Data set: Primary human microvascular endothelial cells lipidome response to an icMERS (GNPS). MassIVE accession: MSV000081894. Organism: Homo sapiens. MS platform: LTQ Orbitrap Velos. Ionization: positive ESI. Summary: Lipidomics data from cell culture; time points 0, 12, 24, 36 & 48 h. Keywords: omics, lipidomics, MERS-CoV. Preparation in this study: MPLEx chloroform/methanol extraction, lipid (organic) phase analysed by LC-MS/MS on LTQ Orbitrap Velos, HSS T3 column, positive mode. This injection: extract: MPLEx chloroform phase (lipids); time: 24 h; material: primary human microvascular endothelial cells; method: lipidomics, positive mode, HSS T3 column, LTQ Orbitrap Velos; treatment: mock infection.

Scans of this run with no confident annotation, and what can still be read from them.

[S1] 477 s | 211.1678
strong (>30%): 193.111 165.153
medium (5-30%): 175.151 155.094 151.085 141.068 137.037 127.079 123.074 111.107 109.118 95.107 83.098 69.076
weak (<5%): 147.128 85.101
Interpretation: Composition C13H23O2+; not identified further. A better scan would help confirm this. Some main peaks are unassigned, so the spectrum may be mixed.

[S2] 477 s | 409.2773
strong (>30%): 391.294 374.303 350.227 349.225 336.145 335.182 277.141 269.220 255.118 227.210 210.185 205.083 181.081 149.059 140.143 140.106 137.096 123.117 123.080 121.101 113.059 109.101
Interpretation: Small ions: 140.143 C9H18N+, 140.106 C8H14NO+, 137.096 C9H13O+, 123.117 C9H15+, 123.080 C8H11O+, 121.101 C9H13+, 113.059 C6H9O2+, 109.101 C8H13+.

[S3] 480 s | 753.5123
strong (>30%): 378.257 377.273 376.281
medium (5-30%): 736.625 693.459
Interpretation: Ranked ion formulas (unconfirmed): C39H79O9P2+, score 0.09.

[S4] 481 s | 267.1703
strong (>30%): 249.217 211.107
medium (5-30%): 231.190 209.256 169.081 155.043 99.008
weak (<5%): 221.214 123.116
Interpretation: Tentative composition C12H28O4P+. Some main peaks are unassigned, so the spectrum may be mixed.

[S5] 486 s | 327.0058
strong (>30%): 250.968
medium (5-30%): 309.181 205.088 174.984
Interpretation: Likely inorganic or metal-containing ion. Estimated probability 0.80.

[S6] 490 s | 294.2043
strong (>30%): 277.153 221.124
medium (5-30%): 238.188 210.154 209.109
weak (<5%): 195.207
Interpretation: Tentative composition C17H28NO3+.

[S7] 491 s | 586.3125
strong (>30%): 135.080 [C9H11O+]
medium (5-30%): 569.287 [C36H41O6+] 325.178 [C21H25O3+] 285.147 [C18H21O3+] 173.095 [C12H13O+] 133.064 [C9H9O+] 107.048 [C7H7O+]
weak (<5%): 191.105 [C12H15O2+]
Interpretation: [M+NH4]+ of C36H40O6; a weak lead is CC(C)(c1ccc(O)cc1)c1ccc(OCC(O)COc2ccc(C(C)(C)c3ccc(OCC4CO4)cc3)cc2)cc1 or something close to it. Class: Benzene and substituted derivatives. Estimated probability 0.50.
Ranked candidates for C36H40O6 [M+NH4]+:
- 0.39 CC(C)(c1ccc(O)cc1)c1ccc(OCC(O)COc2ccc(C(C)(C)c3ccc(OCC4CO4)cc3)cc2)cc1
- 0.32 CC1(C)c2ccc(cc2)OCC(O)COc2ccc(cc2)C(C)(C)c2ccc(cc2)OCC(O)COc2ccc1cc2
- 0.29 something else

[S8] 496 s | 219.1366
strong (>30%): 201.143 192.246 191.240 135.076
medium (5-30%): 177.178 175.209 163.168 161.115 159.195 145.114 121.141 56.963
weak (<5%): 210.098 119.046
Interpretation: Composition C14H19O2+; not identified further. A better scan would help confirm this. Some main peaks are unassigned, so the spectrum may be mixed.

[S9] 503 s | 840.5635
strong (>30%): 277.215 [C18H29O2+] 233.189 [C16H25O+] 133.085 [C6H13O3+]
medium (5-30%): 321.241 [C20H33O3+] 259.205 [C18H27O+] 209.116 [C12H17O3+] 191.106 [C12H15O2+] 177.111 [C8H17O4+] 175.095 [C8H15O4+] 165.090 [C10H13O2+] 149.095 [C10H13O+] 147.080 [C10H11O+] 131.070 [C6H11O3+] 121.064 [C8H9O+]
weak (<5%): 275.236 [C19H31O+] 193.122 [C12H17O2+] 167.106 [C10H15O2+] 163.111 [C11H15O+] 117.090 [C6H13O2+]
Interpretation: Ion C42H82NO15+, likely [M+NH4]+ of C42H78O15; structure open. Estimated probability 0.90.
Ranked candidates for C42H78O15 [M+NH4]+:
- 0.45 Triton X-100.14, CC(C)(C)CC(C)(C)c1ccc(OCCOCCOCCOCCOCCOCCOCCOCCOCCOCCOCCOCCOCCOCCO)cc1
- 0.15 CCCCCCCCc1ccc(OCCOCCOCCOCCOCCOCCOCCOCCOCCOCCOCCOCCOCCOCCO)cc1
- 0.40 something else

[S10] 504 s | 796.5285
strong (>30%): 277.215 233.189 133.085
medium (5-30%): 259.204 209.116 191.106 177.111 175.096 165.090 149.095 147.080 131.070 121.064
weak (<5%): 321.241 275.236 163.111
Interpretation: Small ions: 149.095 C10H13O+, 133.085 C6H13O3+, 131.070 C6H11O3+, 121.064 C8H9O+. Possible markers: 133.085 (polyethylene glycol unit).

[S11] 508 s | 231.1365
strong (>30%): 231.137 [precursor]
medium (5-30%): 216.114 [C14H16O2+•] 203.142 [C14H19O+] 203.106 [C13H15O2+] 189.127 [C13H17O+] 175.111 [C12H15O+] 175.075 [C11H11O2+] 161.095 [C11H13O+] 147.080 [C10H11O+] 135.080 [C9H11O+] 109.101 [C8H13+] 109.064 [C7H9O+]
weak (<5%): 213.126 [C15H17O+] 203.070 189.090 [C12H13O2+] 175.147 [C13H19+] 161.132 [C12H17+] 161.059 [C10H9O2+] 149.059 [C9H9O2+] 133.064 [C9H9O+] 123.116 [C9H15+] 121.100 [C9H13+]
Interpretation: Composition C15H19O2+; not identified further. A better scan would help confirm this. Estimated probability 0.98.

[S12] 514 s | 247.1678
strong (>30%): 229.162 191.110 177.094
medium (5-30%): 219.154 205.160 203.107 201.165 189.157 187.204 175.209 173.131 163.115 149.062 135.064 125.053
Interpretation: Composition C16H23O2+; not identified further. A better scan would help confirm this. Some main peaks are unassigned, so the spectrum may be mixed.

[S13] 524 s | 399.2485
strong (>30%): 299.159 [C12H28O6P+ from *OP(=O)(OCCOCCCC)OCCOCCCC]
medium (5-30%): 199.069
weak (<5%): 343.226
Interpretation: [M+H]+ of C18H39O7P, probably Tri(butoxyethyl)phosphate, CCCCOCCOP(=O)(OCCOCCCC)OCCOCCCC. Class: Organic phosphoric acids and derivatives. A better scan would help confirm this. Estimated probability 0.85.
Ranked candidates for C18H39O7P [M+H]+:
- 0.85 Tri(butoxyethyl)phosphate, CCCCOCCOP(=O)(OCCOCCCC)OCCOCCCC
- 0.15 something else

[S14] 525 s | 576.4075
strong (>30%): 277.215 [C18H29O2+] 233.189 [C16H25O+] 165.090 [C10H13O2+] 133.085 [C6H13O3+]
medium (5-30%): 559.381 [C30H55O9+] 447.256 [C22H39O9+] 321.241 259.204 [C18H27O+] 209.116 [C12H17O3+] 191.106 [C12H15O2+] 177.111 [C8H17O4+] 147.080 [C10H11O+] 131.070 [C6H11O3+] 121.064 [C8H9O+]
weak (<5%): 403.231 [C20H35O8+] 221.137 [C10H21O5+] 149.095 [C10H13O+]
Interpretation: [M+NH4]+ of C30H54O9; best candidate, uncertain: Anapoe-X-114, CC(C)(C)CC(C)(C)c1ccc(OCCOCCOCCOCCOCCOCCOCCOCCO)cc1. Class: Benzene and substituted derivatives. Estimated probability 0.61.
Ranked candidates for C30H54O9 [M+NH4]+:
- 0.61 Anapoe-X-114, CC(C)(C)CC(C)(C)c1ccc(OCCOCCOCCOCCOCCOCCOCCOCCO)cc1
- 0.39 something else

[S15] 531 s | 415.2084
strong (>30%): 119.069 [C5H11O3+]
medium (5-30%): 397.270 295.079 277.122 133.001 127.007
Interpretation: Tentative composition C24H31O6+. A better scan would help confirm this. Estimated probability 0.83.

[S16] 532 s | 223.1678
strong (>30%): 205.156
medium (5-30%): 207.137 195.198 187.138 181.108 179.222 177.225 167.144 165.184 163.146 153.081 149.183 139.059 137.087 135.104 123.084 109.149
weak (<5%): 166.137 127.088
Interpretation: Tentative composition C14H23O2+.

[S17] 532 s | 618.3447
strong (>30%): 401.215 [C20H33O8+] 201.111 [C10H17O4+]
medium (5-30%): 601.319 [C30H49O12+] 529.262 [C26H41O11+] 383.205 [C20H31O7+] 329.158 [C16H25O7+] 311.148 [C16H23O6+] 255.158 [C14H23O4+] 183.101 [C10H15O3+] 129.054 [C6H9O3+] 111.043 [C6H7O2+]
weak (<5%): 511.251 147.065 [C6H11O4+] 101.059 [C5H9O2+]
Interpretation: [M+NH4]+ of C30H48O12, probably (AA-BD)3 cyclic, O=C1CCCCC(=O)OCCCCOC(=O)CCCCC(=O)OCCCCOC(=O)CCCCC(=O)OCCCCO1. Class: Carboxylic acids and derivatives. Estimated probability 0.82.
Ranked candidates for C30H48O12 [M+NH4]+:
- 0.82 (AA-BD)3 cyclic, O=C1CCCCC(=O)OCCCCOC(=O)CCCCC(=O)OCCCCOC(=O)CCCCC(=O)OCCCCO1
- 0.18 something else

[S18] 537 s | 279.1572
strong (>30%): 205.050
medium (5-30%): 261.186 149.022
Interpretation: Composition C16H23O4+; not identified further. Some main peaks are unassigned, so the spectrum may be mixed.

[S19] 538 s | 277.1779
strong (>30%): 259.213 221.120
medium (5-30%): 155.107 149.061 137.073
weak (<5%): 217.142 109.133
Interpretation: Composition C17H25O3+; not identified further. A better scan would help confirm this. Some main peaks are unassigned, so the spectrum may be mixed.

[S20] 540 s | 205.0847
strong (>30%): 205.085 [precursor] 177.126 177.090 [C11H13O2+] 135.080 [C9H11O+]
medium (5-30%): 187.111 177.054 [C10H9O3+] 163.147 163.111 159.080 [C11H11O+] 149.132 149.095 [C10H13O+] 149.059 [C9H9O2+] 135.116 121.100 [C9H13+] 109.100 107.084 [C8H11+] 107.048 [C7H7O+]
weak (<5%): 187.147 163.075 [C10H11O2+] 161.131 123.116 95.085
Interpretation: Tentative composition C12H13O3+. Estimated probability 0.71.

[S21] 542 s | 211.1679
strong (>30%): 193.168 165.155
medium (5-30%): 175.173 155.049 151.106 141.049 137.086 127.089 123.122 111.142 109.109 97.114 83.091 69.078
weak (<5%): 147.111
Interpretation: Composition C13H23O2+; not identified further. A better scan would help confirm this. Some main peaks are unassigned, so the spectrum may be mixed.

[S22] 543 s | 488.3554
strong (>30%): 359.204 [C18H31O7+ from *c1ccc(OCCOCCOCCOCCOCCOCCO)cc1] 277.215 233.189 [C16H25O+ from *CCOc1ccc(C(C)(C)CC(C)(C)C)cc1] 209.116 [C12H17O3+] 165.090 [C10H13O2+] 133.085 121.064 [C8H9O+]
medium (5-30%): 471.329 [C26H47O7+] 321.241 315.179 [C16H27O6+] 271.152 [C14H23O5+] 191.106 [C12H15O2+] 177.111 147.080 [C10H11O+]
Interpretation: [M+NH4]+ of C26H46O7, probably CC(C)(C)CC(C)(C)c1ccc(OCCOCCOCCOCCOCCOCCO)cc1. Class: Benzene and substituted derivatives. Estimated probability 0.73.
Ranked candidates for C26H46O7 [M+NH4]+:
- 0.73 CC(C)(C)CC(C)(C)c1ccc(OCCOCCOCCOCCOCCOCCO)cc1
- 0.27 something else
